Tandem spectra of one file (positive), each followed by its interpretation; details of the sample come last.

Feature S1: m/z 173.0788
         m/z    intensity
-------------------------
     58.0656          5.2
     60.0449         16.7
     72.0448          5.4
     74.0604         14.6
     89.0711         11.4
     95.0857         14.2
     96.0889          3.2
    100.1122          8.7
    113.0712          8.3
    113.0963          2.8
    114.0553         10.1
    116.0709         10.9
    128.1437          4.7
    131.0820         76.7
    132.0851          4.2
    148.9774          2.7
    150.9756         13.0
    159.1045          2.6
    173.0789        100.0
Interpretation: Best ion formula, uncertain: C6H14NaO4+. The call may need more than this one scan. Much of the strong signal is not assigned to this ion. RT = 9.6 min

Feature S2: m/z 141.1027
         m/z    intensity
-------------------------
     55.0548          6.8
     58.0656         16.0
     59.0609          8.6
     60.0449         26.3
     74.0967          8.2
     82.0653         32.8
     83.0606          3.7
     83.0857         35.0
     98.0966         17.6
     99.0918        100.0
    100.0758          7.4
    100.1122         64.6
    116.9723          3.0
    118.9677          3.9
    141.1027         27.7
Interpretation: Ion C7H13N2O+, likely [M+H]+ of C7H12N2O; structure open. RT = 9.7 min.
Peaks: 141.1027 C7H13N2O+ precursor; 100.0758 C5H10NO+ loss of C2H3N; 99.0918 C5H11N2+ loss of C2H2O; 98.0966 C6H12N+ loss of HNCO; 83.0857 C6H11+ loss of CH2N2O; 82.0653 C5H8N+ loss of C2H5NO; 74.0967 C4H12N+ loss of C3HNO; 60.0449 C2H6NO+ loss of C5H7N; 59.0609 C2H7N2+ loss of C5H6O; 58.0656 C3H8N+ loss of C4H5NO; 55.0548 C4H7+ loss of C3H6N2O

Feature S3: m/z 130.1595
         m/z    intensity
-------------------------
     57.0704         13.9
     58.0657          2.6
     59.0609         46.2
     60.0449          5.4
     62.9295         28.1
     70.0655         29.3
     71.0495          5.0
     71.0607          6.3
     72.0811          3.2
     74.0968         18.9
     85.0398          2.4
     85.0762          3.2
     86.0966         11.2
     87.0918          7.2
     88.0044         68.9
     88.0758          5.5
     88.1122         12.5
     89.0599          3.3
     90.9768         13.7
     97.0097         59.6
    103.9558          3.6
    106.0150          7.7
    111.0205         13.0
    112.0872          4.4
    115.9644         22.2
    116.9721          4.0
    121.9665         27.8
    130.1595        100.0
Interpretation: The ion is C8H20N+. Much of the strong signal is not assigned to this ion. RT = 9.7 min

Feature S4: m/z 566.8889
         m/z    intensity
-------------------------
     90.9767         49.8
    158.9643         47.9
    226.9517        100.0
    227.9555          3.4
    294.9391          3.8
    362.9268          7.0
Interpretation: Reads as inorganic or metal-containing ion. RT = 9.7 min

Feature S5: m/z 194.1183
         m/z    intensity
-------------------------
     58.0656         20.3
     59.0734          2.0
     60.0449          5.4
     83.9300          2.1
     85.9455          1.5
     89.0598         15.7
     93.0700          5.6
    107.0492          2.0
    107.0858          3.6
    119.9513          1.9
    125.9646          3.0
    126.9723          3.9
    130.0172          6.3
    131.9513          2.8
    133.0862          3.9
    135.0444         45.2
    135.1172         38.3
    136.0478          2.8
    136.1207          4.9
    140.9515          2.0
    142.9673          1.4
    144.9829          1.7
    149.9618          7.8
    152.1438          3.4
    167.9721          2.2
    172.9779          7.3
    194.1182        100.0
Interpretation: Best ion formula, uncertain: C11H16NO2+. RT = 9.7 min.
Candidates, with the chance of each: (3-carboxyphenyl)methyl-trimethylazanium, C[N+](C)(C)Cc1cccc(C(=O)O)c1 as [M]+ 30%; (4-carboxyphenyl)methyl-trimethylazanium, C[N+](C)(C)Cc1ccc(C(=O)O)cc1 as [M]+ 17%; 1,3-Benzodioxolylbutanamine, CCC(N)Cc1ccc2c(c1)OCO2 as [M+H]+ 7%; something else 46%
Peaks: 194.1182 C11H16NO2+ precursor; 135.1172 C10H15+ loss of CHNO2; 135.0444 C8H7O2+ loss of C3H9N; 107.0858 C8H11+ loss of C3H5NO2; 107.0492 C7H7O+ loss of C4H9NO; 93.0700 C7H9+ loss of C4H7NO2; 60.0449 C2H6NO+ loss of C9H10O; 58.0656 C3H8N+ loss of C8H8O2

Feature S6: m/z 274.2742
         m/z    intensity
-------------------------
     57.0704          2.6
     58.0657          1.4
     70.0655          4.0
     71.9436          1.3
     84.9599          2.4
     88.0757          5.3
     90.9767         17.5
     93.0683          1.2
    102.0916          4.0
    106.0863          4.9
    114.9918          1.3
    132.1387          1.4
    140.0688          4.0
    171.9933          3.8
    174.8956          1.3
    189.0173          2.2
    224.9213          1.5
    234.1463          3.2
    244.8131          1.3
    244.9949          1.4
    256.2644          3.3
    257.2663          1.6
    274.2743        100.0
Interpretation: The ion is C16H36NO2+. RT = 9.7 min

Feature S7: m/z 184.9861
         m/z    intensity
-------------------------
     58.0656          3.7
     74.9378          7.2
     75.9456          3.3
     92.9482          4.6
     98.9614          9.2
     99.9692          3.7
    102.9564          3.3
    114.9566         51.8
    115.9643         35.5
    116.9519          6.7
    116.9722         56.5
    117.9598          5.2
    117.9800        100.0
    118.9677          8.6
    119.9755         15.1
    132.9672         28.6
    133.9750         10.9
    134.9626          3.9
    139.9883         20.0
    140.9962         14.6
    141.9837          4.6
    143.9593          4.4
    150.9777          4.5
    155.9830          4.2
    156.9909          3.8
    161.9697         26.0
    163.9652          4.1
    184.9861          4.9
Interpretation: Reads as inorganic or metal-containing ion. RT = 9.7 min

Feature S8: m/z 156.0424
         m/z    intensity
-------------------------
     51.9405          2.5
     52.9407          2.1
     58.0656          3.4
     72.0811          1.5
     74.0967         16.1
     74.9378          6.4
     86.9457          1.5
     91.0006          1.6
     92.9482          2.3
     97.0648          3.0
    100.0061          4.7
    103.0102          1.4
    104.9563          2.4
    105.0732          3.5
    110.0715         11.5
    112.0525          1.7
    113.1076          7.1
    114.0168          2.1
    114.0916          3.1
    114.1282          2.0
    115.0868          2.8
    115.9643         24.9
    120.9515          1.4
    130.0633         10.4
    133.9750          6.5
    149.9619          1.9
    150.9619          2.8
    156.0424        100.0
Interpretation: Reads as inorganic or metal-containing ion. This scan alone may not settle the call. RT = 9.7 min

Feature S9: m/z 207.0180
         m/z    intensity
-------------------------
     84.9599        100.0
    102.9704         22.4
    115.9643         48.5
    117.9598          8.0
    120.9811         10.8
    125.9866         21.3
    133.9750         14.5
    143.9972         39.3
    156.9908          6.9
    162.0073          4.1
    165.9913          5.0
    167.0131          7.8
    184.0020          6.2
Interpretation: Reads as inorganic or metal-containing ion. RT = 9.7 min

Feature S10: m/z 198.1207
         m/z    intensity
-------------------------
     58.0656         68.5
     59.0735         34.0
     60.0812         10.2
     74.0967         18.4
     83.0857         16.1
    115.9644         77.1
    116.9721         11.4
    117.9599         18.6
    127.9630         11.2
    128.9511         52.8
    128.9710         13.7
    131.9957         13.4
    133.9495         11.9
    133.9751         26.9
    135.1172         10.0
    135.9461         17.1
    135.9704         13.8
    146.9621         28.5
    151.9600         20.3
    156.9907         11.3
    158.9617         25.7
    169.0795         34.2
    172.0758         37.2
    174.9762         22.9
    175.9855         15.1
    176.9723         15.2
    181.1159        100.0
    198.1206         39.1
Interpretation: Low-mass fragments fit 135.1172 C10H15+, 74.0967 C4H12N+, 60.0812 C3H10N+, 58.0656 C3H8N+. RT = 9.7 min

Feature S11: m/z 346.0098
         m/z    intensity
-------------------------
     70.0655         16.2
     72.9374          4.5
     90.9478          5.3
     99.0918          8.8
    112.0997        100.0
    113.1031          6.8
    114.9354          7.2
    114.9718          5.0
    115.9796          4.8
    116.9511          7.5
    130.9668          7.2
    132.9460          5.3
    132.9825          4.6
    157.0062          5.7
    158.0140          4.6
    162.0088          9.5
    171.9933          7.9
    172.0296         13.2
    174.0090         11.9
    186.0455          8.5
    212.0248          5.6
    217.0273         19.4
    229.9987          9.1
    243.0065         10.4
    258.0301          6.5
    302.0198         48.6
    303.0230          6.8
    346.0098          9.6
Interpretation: Probably not a sample metabolite as such: iron adduct ion, FeC10H14N2O8+. This scan alone may not settle the call. RT = 9.7 min

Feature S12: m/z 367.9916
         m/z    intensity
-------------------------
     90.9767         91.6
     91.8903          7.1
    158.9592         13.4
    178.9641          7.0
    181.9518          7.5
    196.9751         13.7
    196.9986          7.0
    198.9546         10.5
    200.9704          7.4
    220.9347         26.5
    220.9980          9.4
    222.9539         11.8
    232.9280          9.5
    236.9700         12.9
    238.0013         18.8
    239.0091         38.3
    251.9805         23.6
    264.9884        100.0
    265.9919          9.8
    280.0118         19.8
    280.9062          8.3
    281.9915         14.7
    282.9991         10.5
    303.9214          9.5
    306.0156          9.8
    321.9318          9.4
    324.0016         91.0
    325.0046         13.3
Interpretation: Reads as metal adduct ion. RT = 9.7 min

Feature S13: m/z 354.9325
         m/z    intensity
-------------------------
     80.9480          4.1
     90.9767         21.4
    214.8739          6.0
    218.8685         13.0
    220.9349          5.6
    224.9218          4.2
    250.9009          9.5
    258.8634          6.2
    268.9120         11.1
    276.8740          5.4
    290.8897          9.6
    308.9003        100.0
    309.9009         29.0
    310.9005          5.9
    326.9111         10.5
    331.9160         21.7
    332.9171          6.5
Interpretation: Reads as inorganic or metal-containing ion. RT = 9.7 min

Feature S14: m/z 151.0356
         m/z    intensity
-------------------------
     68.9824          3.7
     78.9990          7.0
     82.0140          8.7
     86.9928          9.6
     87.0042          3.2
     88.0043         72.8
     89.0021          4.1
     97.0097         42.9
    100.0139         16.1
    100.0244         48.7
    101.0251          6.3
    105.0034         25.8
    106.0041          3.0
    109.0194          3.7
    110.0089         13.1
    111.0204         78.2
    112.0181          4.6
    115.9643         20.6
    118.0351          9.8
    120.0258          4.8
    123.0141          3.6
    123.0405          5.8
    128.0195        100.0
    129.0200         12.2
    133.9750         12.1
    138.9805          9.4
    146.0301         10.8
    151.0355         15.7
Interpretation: Probably not a sample metabolite as such: magnesium adduct ion, MgC5H7N2O2+. This scan alone may not settle the call. RT = 9.7 min

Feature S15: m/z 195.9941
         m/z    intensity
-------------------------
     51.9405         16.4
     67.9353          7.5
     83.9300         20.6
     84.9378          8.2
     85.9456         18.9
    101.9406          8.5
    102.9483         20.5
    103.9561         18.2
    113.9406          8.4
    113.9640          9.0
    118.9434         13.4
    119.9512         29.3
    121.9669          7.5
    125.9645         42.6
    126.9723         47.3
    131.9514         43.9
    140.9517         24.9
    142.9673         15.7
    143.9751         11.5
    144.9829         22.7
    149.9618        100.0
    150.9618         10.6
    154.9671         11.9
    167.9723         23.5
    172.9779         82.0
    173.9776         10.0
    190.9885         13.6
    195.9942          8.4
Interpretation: Reads as inorganic or metal-containing ion. RT = 9.7 min

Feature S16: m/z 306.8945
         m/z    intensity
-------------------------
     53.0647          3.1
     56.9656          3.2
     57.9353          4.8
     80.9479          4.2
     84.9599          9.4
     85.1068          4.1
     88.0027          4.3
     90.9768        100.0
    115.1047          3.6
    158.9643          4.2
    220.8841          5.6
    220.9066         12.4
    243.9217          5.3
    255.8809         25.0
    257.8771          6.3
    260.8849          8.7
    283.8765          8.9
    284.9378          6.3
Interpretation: Reads as inorganic or metal-containing ion. RT = 9.7 min

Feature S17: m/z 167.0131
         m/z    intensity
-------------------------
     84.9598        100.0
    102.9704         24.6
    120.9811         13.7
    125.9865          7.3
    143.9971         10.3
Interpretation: Reads as inorganic or metal-containing ion. RT = 9.7 min

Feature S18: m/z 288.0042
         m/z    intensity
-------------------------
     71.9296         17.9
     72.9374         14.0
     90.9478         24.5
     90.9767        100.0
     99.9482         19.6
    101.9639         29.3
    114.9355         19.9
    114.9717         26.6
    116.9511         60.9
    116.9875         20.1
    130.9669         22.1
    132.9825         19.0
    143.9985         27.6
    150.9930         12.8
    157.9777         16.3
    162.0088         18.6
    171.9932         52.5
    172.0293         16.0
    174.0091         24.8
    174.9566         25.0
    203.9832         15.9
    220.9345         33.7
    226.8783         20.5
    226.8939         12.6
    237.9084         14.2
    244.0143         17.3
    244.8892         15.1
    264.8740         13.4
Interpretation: Reads as inorganic or metal-containing ion. RT = 9.7 min

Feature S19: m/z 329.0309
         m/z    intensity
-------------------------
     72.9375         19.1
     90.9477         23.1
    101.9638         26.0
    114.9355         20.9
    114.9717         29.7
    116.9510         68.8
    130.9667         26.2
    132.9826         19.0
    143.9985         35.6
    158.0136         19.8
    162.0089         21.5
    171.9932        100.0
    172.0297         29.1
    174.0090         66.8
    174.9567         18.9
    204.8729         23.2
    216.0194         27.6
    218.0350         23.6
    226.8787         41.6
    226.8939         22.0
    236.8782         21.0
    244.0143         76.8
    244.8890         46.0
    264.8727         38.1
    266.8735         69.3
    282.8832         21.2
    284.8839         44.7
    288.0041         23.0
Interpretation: Reads as inorganic or metal-containing ion. RT = 9.7 min

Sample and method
Organism: Rattus norvegicus
Instrument: Q Exactive
Sex: male
Title: Nicotine Feeding Response Metabolomics
Keywords: nicotine, untargetted metabolomics
MassIVE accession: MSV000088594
